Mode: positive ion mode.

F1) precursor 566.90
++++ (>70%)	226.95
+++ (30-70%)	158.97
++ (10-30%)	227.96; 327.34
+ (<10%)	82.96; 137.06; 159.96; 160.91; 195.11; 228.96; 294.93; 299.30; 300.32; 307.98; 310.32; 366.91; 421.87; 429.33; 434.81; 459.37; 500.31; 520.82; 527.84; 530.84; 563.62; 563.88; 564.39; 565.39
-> Reads as inorganic or metal-containing ion. Estimated probability 0.65. Elutes at 9.9 min.

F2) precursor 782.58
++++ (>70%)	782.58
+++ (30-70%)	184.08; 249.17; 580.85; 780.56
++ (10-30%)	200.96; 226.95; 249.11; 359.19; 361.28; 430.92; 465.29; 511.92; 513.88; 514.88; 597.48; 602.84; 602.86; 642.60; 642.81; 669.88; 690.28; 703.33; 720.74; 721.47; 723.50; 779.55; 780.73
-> Best ion formula, uncertain: C44H81NO8P+. A better scan would help confirm this. Elutes at 10.0 min.

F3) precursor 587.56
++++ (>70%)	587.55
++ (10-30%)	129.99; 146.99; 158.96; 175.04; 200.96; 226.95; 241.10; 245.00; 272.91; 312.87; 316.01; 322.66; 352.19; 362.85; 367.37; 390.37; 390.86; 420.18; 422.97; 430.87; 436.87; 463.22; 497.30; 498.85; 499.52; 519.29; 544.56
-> Reads as inorganic or metal-containing ion. Estimated probability 0.65. Elutes at 10.0 min.

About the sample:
Organism: Homo sapiens
Acquired on: maXis
Preparation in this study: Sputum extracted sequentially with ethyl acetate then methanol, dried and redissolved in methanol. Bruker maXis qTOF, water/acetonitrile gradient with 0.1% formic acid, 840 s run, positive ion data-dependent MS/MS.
Clinical group: cystic fibrosis
Material: sputum
Extract: ethyl acetate then methanol
Method: Bruker maXis qTOF, positive mode, LC-MS/MS
Project: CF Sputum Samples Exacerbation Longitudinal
